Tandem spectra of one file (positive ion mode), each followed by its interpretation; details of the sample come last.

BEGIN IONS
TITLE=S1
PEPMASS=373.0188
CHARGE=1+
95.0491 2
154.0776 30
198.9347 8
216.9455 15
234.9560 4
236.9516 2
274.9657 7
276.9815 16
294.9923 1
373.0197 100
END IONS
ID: Reads as inorganic or metal-containing ion. Observed at 6.7 min.

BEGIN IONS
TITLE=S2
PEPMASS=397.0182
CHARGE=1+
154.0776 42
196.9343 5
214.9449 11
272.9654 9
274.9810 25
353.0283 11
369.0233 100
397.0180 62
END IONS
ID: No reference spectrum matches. Ranked ion formulas (unconfirmed): C19H14BrN2O3+ (93% of fragment height). Neutral losses: CO to 369.0233, CO2 to 353.0283. Observed at 6.7 min.

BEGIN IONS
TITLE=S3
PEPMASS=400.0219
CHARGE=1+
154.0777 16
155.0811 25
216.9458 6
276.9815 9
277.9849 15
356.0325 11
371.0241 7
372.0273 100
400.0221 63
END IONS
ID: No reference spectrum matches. No confident formula. Neutral losses: CO to 372.0273, CO2 to 356.0325. Observed at 6.7 min.

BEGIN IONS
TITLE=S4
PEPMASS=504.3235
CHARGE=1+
263.0464 22 C13H12O4P+
319.1089 44 C17H20O4P+
375.1718 100 C21H28O4P+
431.2342 43 C25H36O4P+ loss of C4H11N
487.2968 26 C29H44O4P+ loss of NH3
END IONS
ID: Tentatively CC(C)(C)c1cc2c(c(C(C)(C)C)c1)OP(=O)(O)Oc1c(cc(C(C)(C)C)cc1C(C)(C)C)C2 (C29H43O4P, [M+NH4]+). Observed at 6.7 min.
Chance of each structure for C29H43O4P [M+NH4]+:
0.63 CC(C)(C)c1cc2c(c(C(C)(C)C)c1)OP(=O)(O)Oc1c(cc(C(C)(C)C)cc1C(C)(C)C)C2
0.37 something else

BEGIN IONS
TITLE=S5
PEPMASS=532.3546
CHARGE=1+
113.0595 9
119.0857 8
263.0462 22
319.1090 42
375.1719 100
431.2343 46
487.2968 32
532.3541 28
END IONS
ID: Ion formula probably C31H48NO6+. What was isolated is the M+2 isotope of that ion. Observed at 6.7 min.

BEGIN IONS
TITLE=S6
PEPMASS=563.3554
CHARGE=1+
247.1667 7 C14H24NaO2+
339.2507 100 C18H36NaO4+
519.3658 6 C29H52NaO6+ loss of CO2
563.3533 19 C30H52NaO8+ precursor
END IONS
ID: Ion formula probably C30H52NaO8+. Observed at 6.8 min.

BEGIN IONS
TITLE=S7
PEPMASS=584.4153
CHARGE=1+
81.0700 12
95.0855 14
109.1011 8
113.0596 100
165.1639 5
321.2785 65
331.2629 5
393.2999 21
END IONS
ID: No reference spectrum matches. Ranked ion formulas (unconfirmed): C32H58NO8+ (100% of fragment height). Top candidate: [M+NH4]+ of C32H54O8. If C32H58NO8+: main product ions: 393.2999 C24H41O4+, 331.2629 C22H35O2+, 321.2785 C21H37O2+, 165.1639 C12H21+, 113.0596 C6H9O2+, 109.1011 C8H13+, 95.0855 C7H11+, 81.0700 C6H9+. Observed at 6.8 min.

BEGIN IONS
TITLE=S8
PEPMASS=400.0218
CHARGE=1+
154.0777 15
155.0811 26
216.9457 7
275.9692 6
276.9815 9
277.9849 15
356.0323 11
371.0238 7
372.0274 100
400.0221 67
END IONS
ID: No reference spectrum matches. No confident formula. Neutral losses: CO to 372.0274, CO2 to 356.0323. Observed at 6.9 min.

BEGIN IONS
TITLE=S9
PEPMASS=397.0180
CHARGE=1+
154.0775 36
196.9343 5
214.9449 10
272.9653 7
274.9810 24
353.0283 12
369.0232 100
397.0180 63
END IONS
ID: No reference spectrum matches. Ranked ion formulas (unconfirmed): C19H14BrN2O3+ (93% of fragment height). Neutral losses: CO to 369.0232, CO2 to 353.0283. Observed at 6.9 min.

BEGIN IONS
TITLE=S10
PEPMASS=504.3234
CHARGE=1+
263.0465 22 C13H12O4P+
319.1090 44 C17H20O4P+
375.1720 100 C21H28O4P+
431.2343 44 C25H36O4P+ loss of C4H11N
487.2970 27 C29H44O4P+ loss of NH3
END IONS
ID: Tentatively CC(C)(C)c1cc2c(c(C(C)(C)C)c1)OP(=O)(O)Oc1c(cc(C(C)(C)C)cc1C(C)(C)C)C2 (C29H43O4P, [M+NH4]+). Observed at 6.9 min.
Chance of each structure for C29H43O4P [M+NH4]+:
0.63 CC(C)(C)c1cc2c(c(C(C)(C)C)c1)OP(=O)(O)Oc1c(cc(C(C)(C)C)cc1C(C)(C)C)C2
0.37 something else

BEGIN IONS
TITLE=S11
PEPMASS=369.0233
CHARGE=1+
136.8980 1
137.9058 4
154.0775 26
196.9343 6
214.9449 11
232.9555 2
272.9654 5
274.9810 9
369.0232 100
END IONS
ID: Reads as inorganic or metal-containing ion. Observed at 6.9 min.

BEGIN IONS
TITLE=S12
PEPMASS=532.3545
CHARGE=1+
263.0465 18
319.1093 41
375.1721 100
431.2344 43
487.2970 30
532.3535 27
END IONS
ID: Ion formula probably C31H48NO6+. What was isolated is the M+2 isotope of that ion. Observed at 7.0 min.

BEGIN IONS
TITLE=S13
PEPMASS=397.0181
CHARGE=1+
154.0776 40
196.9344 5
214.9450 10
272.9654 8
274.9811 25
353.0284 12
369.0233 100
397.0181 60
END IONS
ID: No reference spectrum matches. Ranked ion formulas (unconfirmed): C19H14BrN2O3+ (93% of fragment height). Neutral losses: CO to 369.0233, CO2 to 353.0284. Observed at 7.0 min.

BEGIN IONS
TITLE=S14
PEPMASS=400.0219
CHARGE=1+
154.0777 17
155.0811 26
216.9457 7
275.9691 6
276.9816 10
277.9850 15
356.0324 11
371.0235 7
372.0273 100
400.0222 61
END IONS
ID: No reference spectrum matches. No confident formula. Neutral losses: CO to 372.0273, CO2 to 356.0324. Observed at 7.0 min.

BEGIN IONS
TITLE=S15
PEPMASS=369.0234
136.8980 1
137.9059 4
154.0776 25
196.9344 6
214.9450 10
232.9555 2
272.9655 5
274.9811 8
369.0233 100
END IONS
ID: Reads as inorganic or metal-containing ion. Observed at 7.0 min.

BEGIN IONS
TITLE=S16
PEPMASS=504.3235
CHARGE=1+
263.0465 22 C13H12O4P+
319.1091 45 C17H20O4P+
375.1720 100 C21H28O4P+
431.2344 45 C25H36O4P+ loss of C4H11N
487.2970 28 C29H44O4P+ loss of NH3
END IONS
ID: Tentatively CC(C)(C)c1cc2c(c(C(C)(C)C)c1)OP(=O)(O)Oc1c(cc(C(C)(C)C)cc1C(C)(C)C)C2 (C29H43O4P, [M+NH4]+). Observed at 7.0 min.
Chance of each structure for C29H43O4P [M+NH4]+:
0.63 CC(C)(C)c1cc2c(c(C(C)(C)C)c1)OP(=O)(O)Oc1c(cc(C(C)(C)C)cc1C(C)(C)C)C2
0.37 something else

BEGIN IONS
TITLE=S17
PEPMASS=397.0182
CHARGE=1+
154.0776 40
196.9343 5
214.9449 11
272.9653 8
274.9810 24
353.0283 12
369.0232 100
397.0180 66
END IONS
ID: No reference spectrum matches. Ranked ion formulas (unconfirmed): C19H14BrN2O3+ (93% of fragment height). Neutral losses: CO to 369.0232, CO2 to 353.0283. Observed at 7.1 min.

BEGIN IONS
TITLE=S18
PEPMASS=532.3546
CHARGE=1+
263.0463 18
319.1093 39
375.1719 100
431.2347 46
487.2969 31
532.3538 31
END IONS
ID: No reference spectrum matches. Ranked ion formulas (unconfirmed): C31H51NO4P+ (100% of fragment height). Neutral losses: C2H7N to 487.2969. Observed at 7.1 min.

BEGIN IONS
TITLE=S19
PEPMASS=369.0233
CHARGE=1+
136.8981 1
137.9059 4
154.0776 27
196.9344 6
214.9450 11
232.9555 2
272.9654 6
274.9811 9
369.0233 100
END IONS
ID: Reads as inorganic or metal-containing ion. Observed at 7.1 min.

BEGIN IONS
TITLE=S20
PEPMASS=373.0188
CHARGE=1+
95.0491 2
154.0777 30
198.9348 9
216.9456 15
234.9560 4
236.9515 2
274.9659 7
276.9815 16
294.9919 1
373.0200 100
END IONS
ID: Reads as inorganic or metal-containing ion. Observed at 7.1 min.

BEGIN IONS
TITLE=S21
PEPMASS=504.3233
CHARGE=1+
263.0464 20 C13H12O4P+
319.1092 40 C17H20O4P+
375.1721 100 C21H28O4P+
431.2345 45 C25H36O4P+ loss of C4H11N
487.2972 30 C29H44O4P+ loss of NH3
END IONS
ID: Tentatively CC(C)(C)c1cc2c(c(C(C)(C)C)c1)OP(=O)(O)Oc1c(cc(C(C)(C)C)cc1C(C)(C)C)C2 (C29H43O4P, [M+NH4]+). Observed at 7.1 min.
Chance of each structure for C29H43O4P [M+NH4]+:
0.63 CC(C)(C)c1cc2c(c(C(C)(C)C)c1)OP(=O)(O)Oc1c(cc(C(C)(C)C)cc1C(C)(C)C)C2
0.37 something else

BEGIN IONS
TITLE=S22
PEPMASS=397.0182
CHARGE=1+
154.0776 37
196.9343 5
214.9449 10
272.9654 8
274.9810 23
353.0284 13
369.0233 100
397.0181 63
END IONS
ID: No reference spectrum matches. Ranked ion formulas (unconfirmed): C19H14BrN2O3+ (93% of fragment height). Neutral losses: CO to 369.0233, CO2 to 353.0284. Observed at 7.2 min.

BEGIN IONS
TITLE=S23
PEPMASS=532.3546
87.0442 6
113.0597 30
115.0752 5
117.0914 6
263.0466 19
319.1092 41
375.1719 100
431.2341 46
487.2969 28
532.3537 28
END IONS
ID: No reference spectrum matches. Ranked ion formulas (unconfirmed): C31H51NO4P+ (100% of fragment height). Neutral losses: C2H7N to 487.2969. Fragments with one fitting formula: 117.0914 C6H13O2+, 113.0597 C6H9O2+, 87.0442 C4H7O2+. Observed at 7.2 min.

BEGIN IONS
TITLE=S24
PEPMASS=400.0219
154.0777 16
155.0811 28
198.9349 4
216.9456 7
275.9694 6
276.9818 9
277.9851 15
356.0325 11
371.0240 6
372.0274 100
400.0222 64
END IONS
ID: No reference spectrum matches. No confident formula. Neutral losses: CO to 372.0274, CO2 to 356.0325. Observed at 7.2 min.

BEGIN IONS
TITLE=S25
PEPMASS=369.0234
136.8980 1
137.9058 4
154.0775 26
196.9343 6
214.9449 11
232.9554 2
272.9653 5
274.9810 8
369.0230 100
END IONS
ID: Reads as inorganic or metal-containing ion. Observed at 7.2 min.

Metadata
Source: Homo sapiens
Mass spectrometer: Q Exactive
Study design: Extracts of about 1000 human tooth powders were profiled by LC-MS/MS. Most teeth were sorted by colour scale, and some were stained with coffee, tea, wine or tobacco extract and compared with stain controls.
Clinical group: no disease reported
Method: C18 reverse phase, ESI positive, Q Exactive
Extract: methanol-water (1:1)
Material: tooth powder
Study: phase2 1000 teeth
